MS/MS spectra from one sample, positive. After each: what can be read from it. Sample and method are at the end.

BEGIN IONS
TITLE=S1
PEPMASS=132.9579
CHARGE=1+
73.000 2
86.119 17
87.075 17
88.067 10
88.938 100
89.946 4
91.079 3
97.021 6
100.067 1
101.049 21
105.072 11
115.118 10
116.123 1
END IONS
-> Reads as inorganic or metal-containing ion. This scan alone may not settle the call. Eluted at 7.7 min.

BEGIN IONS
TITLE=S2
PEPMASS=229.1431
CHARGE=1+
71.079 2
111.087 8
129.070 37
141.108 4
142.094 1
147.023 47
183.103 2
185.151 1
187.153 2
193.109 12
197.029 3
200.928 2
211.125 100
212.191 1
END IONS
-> Tentative composition C12H21O4+. This scan alone may not settle the call. Much of the strong signal is not assigned to this ion. Eluted at 7.7 min.

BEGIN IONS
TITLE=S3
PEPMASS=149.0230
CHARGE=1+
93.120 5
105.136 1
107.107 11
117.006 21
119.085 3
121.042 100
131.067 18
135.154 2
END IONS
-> Tentative composition C8H5O3+. This scan alone may not settle the call. Much of the strong signal is not assigned to this ion. Eluted at 7.7 min.

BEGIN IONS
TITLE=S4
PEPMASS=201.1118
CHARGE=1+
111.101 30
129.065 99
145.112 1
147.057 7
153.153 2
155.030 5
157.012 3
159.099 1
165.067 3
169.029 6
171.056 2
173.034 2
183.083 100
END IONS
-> Tentative composition C10H17O4+. This scan alone may not settle the call. Much of the strong signal is not assigned to this ion. Eluted at 7.7 min.

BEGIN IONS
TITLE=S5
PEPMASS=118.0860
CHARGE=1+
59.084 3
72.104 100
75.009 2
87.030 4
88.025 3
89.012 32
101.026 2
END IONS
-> The ion is C5H12NO2+. Much of the strong signal is not assigned to this ion. Eluted at 7.7 min.

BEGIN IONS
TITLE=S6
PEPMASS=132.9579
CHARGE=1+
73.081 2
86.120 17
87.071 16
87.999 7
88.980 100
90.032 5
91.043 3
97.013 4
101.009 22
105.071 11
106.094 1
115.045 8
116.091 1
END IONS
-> Reads as inorganic or metal-containing ion. This scan alone may not settle the call. Eluted at 7.7 min.

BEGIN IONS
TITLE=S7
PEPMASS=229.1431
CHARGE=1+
83.109 5
111.099 7
129.067 36
141.099 4
142.077 1
147.105 46
170.088 2
183.133 1
187.082 1
193.145 11
197.094 2
211.133 100 C12H19O3+ (loss of H2O)
212.031 1
END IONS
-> Tentative composition C12H21O4+. This scan alone may not settle the call. Eluted at 7.7 min.

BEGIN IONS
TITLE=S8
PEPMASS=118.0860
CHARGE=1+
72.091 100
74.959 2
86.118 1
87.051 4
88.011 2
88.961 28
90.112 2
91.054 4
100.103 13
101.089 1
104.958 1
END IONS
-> The ion is C5H12NO2+. Much of the strong signal is not assigned to this ion. Eluted at 7.7 min.

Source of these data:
Organism or sample type: Homo sapiens
MS platform: LTQ Orbitrap Velos (Thermo Scientific)
Preparation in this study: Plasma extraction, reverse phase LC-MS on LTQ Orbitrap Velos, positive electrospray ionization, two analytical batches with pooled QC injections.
Material: maternal plasma
Project: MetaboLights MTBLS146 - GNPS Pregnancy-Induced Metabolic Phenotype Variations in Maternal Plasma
